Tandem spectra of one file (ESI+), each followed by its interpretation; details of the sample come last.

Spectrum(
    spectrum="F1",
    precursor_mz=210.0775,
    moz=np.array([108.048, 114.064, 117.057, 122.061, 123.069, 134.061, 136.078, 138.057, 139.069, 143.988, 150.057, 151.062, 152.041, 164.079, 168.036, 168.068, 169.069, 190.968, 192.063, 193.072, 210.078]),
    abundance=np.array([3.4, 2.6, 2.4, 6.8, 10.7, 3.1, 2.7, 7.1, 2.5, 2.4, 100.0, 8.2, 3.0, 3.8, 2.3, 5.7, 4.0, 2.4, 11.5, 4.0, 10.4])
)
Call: Ion C10H12NO4+, likely [M+H]+ of C10H11NO4; structure open. A better scan would help confirm this. (p = 0.81). RT 24 s.
Fragment ions: 122.061: C7H8NO+ (C3H4O3 lost); 150.057: C8H8NO2+ (C2H4O2 lost); 210.078: C10H12NO4+ (precursor)

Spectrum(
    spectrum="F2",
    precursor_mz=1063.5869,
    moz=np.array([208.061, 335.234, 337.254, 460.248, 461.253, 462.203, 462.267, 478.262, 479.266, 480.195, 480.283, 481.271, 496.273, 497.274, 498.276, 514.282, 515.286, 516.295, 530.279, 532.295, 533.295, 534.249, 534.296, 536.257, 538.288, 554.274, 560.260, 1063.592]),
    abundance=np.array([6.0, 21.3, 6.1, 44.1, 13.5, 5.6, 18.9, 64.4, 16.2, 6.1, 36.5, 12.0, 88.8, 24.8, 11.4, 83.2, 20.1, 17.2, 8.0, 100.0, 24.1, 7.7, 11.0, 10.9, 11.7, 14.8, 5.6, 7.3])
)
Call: Ion formula C52H91N2O16S2+; adduct and structure open. Class: Steroids and steroid derivatives. (p = 0.94). RT 233 s.
Fragment ions: 208.061: C10H10NO4+; 1063.592: C52H91N2O16S2+ (precursor)

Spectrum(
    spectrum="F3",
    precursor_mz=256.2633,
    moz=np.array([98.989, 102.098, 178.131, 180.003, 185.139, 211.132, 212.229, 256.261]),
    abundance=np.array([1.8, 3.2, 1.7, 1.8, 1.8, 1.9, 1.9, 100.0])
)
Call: Best ion formula, uncertain: C16H34NO+. RT 162 s.

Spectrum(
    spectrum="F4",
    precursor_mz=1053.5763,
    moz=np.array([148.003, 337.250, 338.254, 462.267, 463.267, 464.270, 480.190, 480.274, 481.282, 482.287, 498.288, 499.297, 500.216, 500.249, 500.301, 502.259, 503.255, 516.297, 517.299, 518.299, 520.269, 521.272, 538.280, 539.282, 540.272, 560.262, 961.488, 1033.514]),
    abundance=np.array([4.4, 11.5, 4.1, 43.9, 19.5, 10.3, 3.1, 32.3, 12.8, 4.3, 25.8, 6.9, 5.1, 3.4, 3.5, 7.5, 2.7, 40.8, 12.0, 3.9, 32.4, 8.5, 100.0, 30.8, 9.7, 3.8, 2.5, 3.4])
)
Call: Ion formula C52H90N2NaO14S2+; adduct and structure open. Class: Steroids and steroid derivatives. (p = 1.00). RT 248 s.

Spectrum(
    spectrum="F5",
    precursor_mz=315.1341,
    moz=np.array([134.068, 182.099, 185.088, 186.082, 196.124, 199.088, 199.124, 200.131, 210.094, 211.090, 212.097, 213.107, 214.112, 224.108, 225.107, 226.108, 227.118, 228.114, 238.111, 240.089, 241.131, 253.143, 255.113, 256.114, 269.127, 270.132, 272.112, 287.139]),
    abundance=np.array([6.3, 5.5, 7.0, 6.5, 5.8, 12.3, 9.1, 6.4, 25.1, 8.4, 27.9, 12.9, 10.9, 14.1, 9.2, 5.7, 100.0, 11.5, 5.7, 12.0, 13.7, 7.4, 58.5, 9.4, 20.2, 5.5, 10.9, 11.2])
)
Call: Ion C17H19N2O4+, likely [M+H]+ of C17H18N2O4; structure open. (p = 0.89). RT 228 s.
Fragment ions: 199.088: C12H11N2O+; 199.124: C13H15N2+; 210.094: C14H12NO+; 224.108: C15H14NO+ (C2H5NO3 lost); 226.108: C11H16NO4+ (C6H3N lost); 227.118: C14H15N2O+ (C3H4O3 lost); 255.113: C15H15N2O2+ (C2H4O2 lost); 269.127: C16H17N2O2+ (CH2O2 lost); 287.139: C16H19N2O3+ (CO lost)

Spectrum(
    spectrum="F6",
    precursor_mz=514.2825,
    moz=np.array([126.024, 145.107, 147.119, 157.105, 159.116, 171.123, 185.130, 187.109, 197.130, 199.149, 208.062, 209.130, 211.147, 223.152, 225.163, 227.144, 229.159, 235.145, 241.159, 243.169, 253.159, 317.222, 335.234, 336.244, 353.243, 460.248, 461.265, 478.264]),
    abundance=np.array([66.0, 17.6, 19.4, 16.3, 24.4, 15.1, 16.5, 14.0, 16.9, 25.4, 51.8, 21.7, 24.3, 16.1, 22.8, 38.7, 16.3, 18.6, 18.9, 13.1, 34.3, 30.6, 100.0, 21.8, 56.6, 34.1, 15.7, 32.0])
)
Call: Ion C26H44NO7S+, likely [M+H]+ of C26H43NO7S; structure open. Class: Steroids and steroid derivatives. (p = 0.90). RT 225 s.
Structure candidates for C26H43NO7S [M+H]+, most likely first: 7-oxo-taurodeoxycholate, CC(CCC(=O)NCCS(=O)(=O)O)C1CCC2C3C(=O)CC4CC(O)CCC4(C)C3CC(O)C12C, p=0.49; CC(CCC(=O)NCCS(=O)(=O)O)C1CCC23C4C(CC(O)C12C)C1(C)CCC(O)CC1CC43O, p=0.03; not listed, p=0.48
Fragment ions: 147.119: C8H19S+; 157.105: C9H17S+; 159.116: C12H15+; 199.149: C15H19+; 211.147: C16H19+; 225.163: C17H21+; 227.144: C16H19O+; 229.159: C16H21O+; 241.159: C17H21O+; 253.159: C18H21O+; 335.234: C24H31O+; 478.264: C26H40NO5S+ (2 H2O lost)

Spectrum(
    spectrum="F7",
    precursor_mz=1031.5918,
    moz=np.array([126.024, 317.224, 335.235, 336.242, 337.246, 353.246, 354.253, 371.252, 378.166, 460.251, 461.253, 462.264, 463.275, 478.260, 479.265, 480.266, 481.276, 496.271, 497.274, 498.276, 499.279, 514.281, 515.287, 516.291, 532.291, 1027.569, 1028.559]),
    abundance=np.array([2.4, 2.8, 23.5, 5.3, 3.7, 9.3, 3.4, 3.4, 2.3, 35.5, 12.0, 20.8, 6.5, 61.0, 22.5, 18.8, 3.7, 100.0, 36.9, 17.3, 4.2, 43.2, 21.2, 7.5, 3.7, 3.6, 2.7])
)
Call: Best ion formula, uncertain: C52H91N2O14S2+. (p = 0.69). RT 237 s.

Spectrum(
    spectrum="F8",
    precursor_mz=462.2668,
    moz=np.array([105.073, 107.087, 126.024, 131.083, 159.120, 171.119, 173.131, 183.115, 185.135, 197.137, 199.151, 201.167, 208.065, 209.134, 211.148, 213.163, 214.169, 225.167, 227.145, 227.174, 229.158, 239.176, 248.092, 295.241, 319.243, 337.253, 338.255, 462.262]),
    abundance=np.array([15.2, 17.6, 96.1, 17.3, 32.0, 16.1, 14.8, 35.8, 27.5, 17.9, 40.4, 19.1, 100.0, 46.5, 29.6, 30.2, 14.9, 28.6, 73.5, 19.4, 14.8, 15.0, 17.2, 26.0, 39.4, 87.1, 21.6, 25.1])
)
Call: Best ion formula, uncertain: C26H40NO4S+. (p = 0.64). RT 243 s.
Fragment ions: 105.073: C5H13S+; 107.087: C8H11+; 159.120: C9H19S+; 171.119: C10H19S+; 173.131: C13H17+; 183.115: C14H15+; 197.137: C12H21S+; 199.151: C12H23S+; 201.167: C12H25S+; 208.065: C7H14NO4S+; 211.148: C16H19+; 213.163: C16H21+; 225.167: C14H25S+; 229.158: C16H21O+; 248.092: C13H14NO4+; 295.241: C22H31+; 337.253: C24H33O+

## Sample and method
Source given for the study: animalia
Mass spectrometer: maXis
Preparation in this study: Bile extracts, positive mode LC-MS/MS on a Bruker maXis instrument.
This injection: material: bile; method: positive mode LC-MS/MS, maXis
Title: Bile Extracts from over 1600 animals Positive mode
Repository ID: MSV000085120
